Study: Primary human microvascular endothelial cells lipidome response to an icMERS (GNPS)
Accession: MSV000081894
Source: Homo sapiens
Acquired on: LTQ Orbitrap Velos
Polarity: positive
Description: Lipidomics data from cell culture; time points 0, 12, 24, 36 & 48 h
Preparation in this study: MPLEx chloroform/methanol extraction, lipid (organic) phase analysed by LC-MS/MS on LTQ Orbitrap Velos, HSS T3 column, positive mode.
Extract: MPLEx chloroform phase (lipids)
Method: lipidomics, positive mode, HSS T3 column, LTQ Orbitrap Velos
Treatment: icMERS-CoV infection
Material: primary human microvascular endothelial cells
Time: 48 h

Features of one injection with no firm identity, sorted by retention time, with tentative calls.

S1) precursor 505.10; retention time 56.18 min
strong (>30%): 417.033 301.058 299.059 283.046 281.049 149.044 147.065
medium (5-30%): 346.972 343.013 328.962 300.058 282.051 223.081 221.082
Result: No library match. No confident formula.

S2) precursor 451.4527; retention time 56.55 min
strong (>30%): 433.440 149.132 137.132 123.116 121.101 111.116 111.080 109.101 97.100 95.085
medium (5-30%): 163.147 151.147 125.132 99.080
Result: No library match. No confident formula. Low-mass fragments fit 163.147 C12H19+, 151.147 C11H19+, 149.132 C11H17+, 137.132 C10H17+, 125.132 C9H17+, 123.116 C9H15+, 121.101 C9H13+, 111.116 C8H15+, 109.101 C8H13+, 97.100 C7H13+, 95.085 C7H11+.

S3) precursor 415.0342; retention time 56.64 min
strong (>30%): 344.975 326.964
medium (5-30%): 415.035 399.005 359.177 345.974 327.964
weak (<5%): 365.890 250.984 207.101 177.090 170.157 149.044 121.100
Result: Reads as inorganic or metal-containing ion. Estimated probability 0.80.

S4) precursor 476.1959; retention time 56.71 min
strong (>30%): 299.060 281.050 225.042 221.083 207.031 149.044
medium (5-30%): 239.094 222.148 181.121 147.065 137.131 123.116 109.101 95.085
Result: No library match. No confident formula. Low-mass fragments fit 137.131 C10H17+, 123.116 C9H15+, 109.101 C8H13+, 95.085 C7H11+.

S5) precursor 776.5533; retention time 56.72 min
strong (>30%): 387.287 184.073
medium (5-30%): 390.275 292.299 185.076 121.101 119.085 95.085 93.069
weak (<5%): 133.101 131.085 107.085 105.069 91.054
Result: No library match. No confident formula. Low-mass fragments fit 121.101 C9H13+, 119.085 C9H11+, 95.085 C7H11+, 93.069 C7H9+.

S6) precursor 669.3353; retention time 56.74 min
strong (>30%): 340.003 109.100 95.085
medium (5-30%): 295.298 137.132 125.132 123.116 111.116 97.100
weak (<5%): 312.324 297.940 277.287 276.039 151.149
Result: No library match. No confident formula. Low-mass fragments fit 137.132 C10H17+, 125.132 C9H17+, 123.116 C9H15+, 111.116 C8H15+, 109.100 C8H13+, 97.100 C7H13+, 95.085 C7H11+.

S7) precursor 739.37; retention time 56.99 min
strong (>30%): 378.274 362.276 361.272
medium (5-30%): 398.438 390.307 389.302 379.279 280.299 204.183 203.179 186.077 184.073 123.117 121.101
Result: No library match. No confident formula. Low-mass fragments fit 123.117 C9H15+, 121.101 C9H13+.

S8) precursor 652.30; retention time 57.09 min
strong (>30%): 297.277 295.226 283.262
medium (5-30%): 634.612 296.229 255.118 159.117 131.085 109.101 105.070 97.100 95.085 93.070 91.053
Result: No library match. No confident formula. Low-mass fragments fit 131.085 C10H11+, 109.101 C8H13+, 105.070 C8H9+, 97.100 C7H13+, 95.085 C7H11+, 93.070 C7H9+, 91.053 C7H7+. Commonly read as 91.053 (benzyl or tropylium), though other structures fit.

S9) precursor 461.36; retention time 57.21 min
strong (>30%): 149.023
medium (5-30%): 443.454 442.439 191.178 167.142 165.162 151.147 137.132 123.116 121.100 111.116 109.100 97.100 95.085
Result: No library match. No confident formula. Low-mass fragments fit 165.162 C12H21+, 151.147 C11H19+, 137.132 C10H17+, 123.116 C9H15+, 121.100 C9H13+, 111.116 C8H15+, 109.100 C8H13+, 97.100 C7H13+, 95.085 C7H11+.

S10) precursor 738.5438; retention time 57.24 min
strong (>30%): 378.275 361.272
medium (5-30%): 500.393 280.298 203.179 184.073 133.101 129.054 121.100 119.085 105.069 95.085 93.069 91.054
Result: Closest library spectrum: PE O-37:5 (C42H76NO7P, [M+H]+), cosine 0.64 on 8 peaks; too weak to name it. No confident formula. Low-mass fragments fit 133.101 C10H13+, 121.100 C9H13+, 119.085 C9H11+, 105.069 C8H9+, 95.085 C7H11+, 93.069 C7H9+, 91.054 C7H7+.

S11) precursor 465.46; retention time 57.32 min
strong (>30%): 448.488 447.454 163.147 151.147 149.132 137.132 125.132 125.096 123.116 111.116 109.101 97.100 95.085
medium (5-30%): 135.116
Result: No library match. No confident formula. Low-mass fragments fit 163.147 C12H19+, 149.132 C11H17+, 137.132 C10H17+, 135.116 C10H15+, 125.132 C9H17+, 125.096 C8H13O+, 123.116 C9H15+, 111.116 C8H15+, 109.101 C8H13+, 97.100 C7H13+, 95.085 C7H11+.

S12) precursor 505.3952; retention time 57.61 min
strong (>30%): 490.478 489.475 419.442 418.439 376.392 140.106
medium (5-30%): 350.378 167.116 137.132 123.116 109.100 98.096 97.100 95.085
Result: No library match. No confident formula. Low-mass fragments fit 137.132 C10H17+, 123.116 C9H15+, 109.100 C8H13+, 98.096 C6H12N+, 97.100 C7H13+, 95.085 C7H11+.

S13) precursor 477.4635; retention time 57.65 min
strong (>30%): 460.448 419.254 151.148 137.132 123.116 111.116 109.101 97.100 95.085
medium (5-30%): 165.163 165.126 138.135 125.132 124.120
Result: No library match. No confident formula. Low-mass fragments fit 165.163 C12H21+, 151.148 C11H19+, 137.132 C10H17+, 125.132 C9H17+, 123.116 C9H15+, 111.116 C8H15+, 109.101 C8H13+, 97.100 C7H13+, 95.085 C7H11+.

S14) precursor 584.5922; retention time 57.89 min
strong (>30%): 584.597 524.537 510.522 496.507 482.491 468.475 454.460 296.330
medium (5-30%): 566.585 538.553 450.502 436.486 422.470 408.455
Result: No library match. No confident formula.

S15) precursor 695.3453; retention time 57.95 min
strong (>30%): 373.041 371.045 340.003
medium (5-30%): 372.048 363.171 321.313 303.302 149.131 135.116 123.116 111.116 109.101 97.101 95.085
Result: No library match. No confident formula. Low-mass fragments fit 149.131 C11H17+, 135.116 C10H15+, 123.116 C9H15+, 111.116 C8H15+, 109.101 C8H13+, 97.101 C7H13+, 95.085 C7H11+.

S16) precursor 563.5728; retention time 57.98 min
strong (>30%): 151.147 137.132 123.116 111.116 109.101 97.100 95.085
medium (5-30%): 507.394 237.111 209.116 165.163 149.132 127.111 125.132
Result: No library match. No confident formula. Low-mass fragments fit 165.163 C12H21+, 151.147 C11H19+, 149.132 C11H17+, 137.132 C10H17+, 125.132 C9H17+, 123.116 C9H15+, 111.116 C8H15+, 109.101 C8H13+, 97.100 C7H13+, 95.085 C7H11+.

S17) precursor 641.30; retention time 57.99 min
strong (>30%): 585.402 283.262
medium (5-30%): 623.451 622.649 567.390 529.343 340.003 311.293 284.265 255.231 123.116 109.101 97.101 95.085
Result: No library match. No confident formula. Low-mass fragments fit 123.116 C9H15+, 109.101 C8H13+, 97.101 C7H13+, 95.085 C7H11+.

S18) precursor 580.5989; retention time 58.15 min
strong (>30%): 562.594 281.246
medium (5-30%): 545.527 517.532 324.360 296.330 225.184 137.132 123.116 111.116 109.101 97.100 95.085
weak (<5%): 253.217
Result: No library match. No confident formula. Low-mass fragments fit 137.132 C10H17+, 123.116 C9H15+, 111.116 C8H15+, 109.101 C8H13+, 97.100 C7H13+, 95.085 C7H11+.

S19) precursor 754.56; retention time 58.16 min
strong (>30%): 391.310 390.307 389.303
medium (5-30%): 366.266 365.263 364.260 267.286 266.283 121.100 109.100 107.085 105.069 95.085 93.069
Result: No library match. No confident formula. Low-mass fragments fit 121.100 C9H13+, 109.100 C8H13+, 107.085 C8H11+, 105.069 C8H9+, 95.085 C7H11+, 93.069 C7H9+.

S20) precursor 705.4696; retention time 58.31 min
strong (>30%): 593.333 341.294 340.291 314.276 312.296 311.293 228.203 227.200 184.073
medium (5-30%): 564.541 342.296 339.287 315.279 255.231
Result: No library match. No confident formula.

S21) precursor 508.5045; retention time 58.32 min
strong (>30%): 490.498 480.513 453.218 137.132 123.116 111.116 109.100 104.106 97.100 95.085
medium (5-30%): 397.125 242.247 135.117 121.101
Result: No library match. No confident formula. Low-mass fragments fit 137.132 C10H17+, 135.117 C10H15+, 123.116 C9H15+, 121.101 C9H13+, 111.116 C8H15+, 109.100 C8H13+, 104.106 C5H14NO+, 97.100 C7H13+, 95.085 C7H11+. Commonly read as 104.106 (choline), though other structures fit.

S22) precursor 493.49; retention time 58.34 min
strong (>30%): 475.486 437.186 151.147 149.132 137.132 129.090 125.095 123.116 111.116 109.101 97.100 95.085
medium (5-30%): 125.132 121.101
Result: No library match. No confident formula. Low-mass fragments fit 151.147 C11H19+, 149.132 C11H17+, 137.132 C10H17+, 125.132 C9H17+, 123.116 C9H15+, 121.101 C9H13+, 111.116 C8H15+, 109.101 C8H13+, 97.100 C7H13+, 95.085 C7H11+.

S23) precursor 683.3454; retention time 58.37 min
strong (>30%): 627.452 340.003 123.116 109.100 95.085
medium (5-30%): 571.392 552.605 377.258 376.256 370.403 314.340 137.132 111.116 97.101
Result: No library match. No confident formula. Low-mass fragments fit 137.132 C10H17+, 123.116 C9H15+, 111.116 C8H15+, 109.100 C8H13+, 97.101 C7H13+, 95.085 C7H11+.

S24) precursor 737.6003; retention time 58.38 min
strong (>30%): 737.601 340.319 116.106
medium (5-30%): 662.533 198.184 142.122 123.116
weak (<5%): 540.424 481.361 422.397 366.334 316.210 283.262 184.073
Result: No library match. No confident formula. Low-mass fragments fit 123.116 C9H15+.

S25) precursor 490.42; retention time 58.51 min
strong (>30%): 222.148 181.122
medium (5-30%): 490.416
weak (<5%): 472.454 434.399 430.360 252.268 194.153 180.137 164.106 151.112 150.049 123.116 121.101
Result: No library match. No confident formula.

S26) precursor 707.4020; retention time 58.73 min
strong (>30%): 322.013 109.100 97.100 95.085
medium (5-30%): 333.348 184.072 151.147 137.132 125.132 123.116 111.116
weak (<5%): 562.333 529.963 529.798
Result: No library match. No confident formula. Low-mass fragments fit 151.147 C11H19+, 137.132 C10H17+, 125.132 C9H17+, 123.116 C9H15+, 111.116 C8H15+, 109.100 C8H13+, 97.100 C7H13+, 95.085 C7H11+.

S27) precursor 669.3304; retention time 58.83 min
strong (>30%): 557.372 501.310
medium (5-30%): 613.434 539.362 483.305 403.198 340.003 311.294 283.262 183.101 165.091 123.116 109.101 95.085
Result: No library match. No confident formula. Low-mass fragments fit 123.116 C9H15+, 109.101 C8H13+, 95.085 C7H11+.

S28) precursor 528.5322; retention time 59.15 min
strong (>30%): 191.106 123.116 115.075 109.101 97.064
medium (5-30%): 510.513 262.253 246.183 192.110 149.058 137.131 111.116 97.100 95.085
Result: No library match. No confident formula. Low-mass fragments fit 137.131 C10H17+, 123.116 C9H15+, 111.116 C8H15+, 109.101 C8H13+, 97.100 C7H13+, 95.085 C7H11+.

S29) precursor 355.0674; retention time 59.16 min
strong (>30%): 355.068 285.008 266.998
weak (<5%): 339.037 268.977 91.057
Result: Reads as siloxane background ion. Estimated probability 0.95.
